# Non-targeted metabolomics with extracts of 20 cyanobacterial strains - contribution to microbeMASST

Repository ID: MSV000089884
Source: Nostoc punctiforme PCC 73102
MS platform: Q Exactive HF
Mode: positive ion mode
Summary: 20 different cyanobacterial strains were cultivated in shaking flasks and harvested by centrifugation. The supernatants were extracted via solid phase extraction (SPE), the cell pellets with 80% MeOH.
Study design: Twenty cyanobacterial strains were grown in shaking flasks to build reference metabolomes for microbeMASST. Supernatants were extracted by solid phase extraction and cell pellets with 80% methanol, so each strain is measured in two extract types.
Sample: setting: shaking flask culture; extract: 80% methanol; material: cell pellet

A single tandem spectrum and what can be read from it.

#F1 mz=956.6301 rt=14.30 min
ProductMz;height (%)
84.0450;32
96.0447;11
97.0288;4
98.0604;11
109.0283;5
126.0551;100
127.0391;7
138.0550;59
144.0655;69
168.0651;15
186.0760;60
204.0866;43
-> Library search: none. Formula: undetermined. Low-mass fragments fit 144.0655 C6H10NO3+, 138.0550 C7H8NO2+, 127.0391 C6H7O3+, 126.0551 C6H8NO2+, 98.0604 C5H8NO+, 96.0447 C5H6NO+, 84.0450 C4H6NO+.
